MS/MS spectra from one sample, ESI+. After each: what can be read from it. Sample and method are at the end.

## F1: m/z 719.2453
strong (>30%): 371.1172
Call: Best ion formula, uncertain: C44H42NaO4P2+.

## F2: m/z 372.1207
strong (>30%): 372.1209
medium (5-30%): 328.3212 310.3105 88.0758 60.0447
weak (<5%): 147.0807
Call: No confident match or formula.

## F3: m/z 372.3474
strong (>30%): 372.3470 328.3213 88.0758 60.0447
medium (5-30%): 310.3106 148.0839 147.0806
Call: Best ion formula, uncertain: C22H46NO3+.
Peak assignments: 60.0447 = C2H6NO+; 88.0758 = C4H10NO+; 310.3106 = C20H40NO+ (loss of C2H6O2); 328.3213 = C20H42NO2+ (loss of C2H4O); 372.3470 = C22H46NO3+ (precursor)

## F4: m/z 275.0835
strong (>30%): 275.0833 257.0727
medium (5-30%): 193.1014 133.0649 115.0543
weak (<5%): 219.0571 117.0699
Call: Losses from the precursor: H2O to 257.0727. Tentative formulas, best first: C16H16ClO2+, score 0.49; C15H16O3P+, score 0.48.

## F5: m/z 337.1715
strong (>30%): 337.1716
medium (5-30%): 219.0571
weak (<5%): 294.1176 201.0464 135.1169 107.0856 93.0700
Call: Unassigned.

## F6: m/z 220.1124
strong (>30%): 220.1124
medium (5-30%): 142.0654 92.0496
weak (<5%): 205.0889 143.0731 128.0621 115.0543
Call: Tentatively N-phenyl-2H-naphthalen-1-imine, C1=Cc2ccccc2C(=Nc2ccccc2)C1 (C16H13N, [M+H]+). Likely class: Naphthalenes.
Possible structures for C16H13N [M+H]+ (probability): N-phenyl-2H-naphthalen-1-imine, C1=Cc2ccccc2C(=Nc2ccccc2)C1: 0.69; N-phenyl-1H-naphthalen-2-imine, C1=Cc2ccccc2CC1=Nc1ccccc1: 0.06; not listed: 0.25
Peak assignments: 92.0496 = C6H6N+; 115.0543 = C9H7+; 128.0621 = C10H8+•; 142.0654 = C10H8N+ (loss of C6H6); 143.0731 = C10H9N+•; 205.0889 = C15H11N+•; 220.1124 = C16H14N+ (precursor)

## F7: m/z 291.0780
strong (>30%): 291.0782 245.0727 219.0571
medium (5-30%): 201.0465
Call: Best ion formula, uncertain: C15H16O4P+. Likely class: Benzene and substituted derivatives.
Possible structures for C15H15O4P [M+H]+ (probability): 2-diphenylphosphoryloxypropanoic acid, CC(OP(=O)(c1ccccc1)c1ccccc1)C(=O)O: 0.45; 3-diphenylphosphoryl-2-hydroxypropanoic acid, O=C(O)C(O)CP(=O)(c1ccccc1)c1ccccc1: 0.11; not listed: 0.44

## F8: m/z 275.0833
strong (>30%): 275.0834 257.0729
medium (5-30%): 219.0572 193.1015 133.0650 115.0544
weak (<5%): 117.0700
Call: Losses from the precursor: H2O to 257.0729. Tentative formulas, best first: C16H16ClO2+, score 0.88; C15H16O3P+, score 0.09. Top candidate: [M+H]+ of C16H15ClO2. Under C16H16ClO2+: assigned ions: 257.0729 C16H14ClO+, 219.0572 C13H12ClO+, 193.1015 C15H13+, 133.0650 C9H9O+, 117.0700 C9H9+, 115.0544 C9H7+.
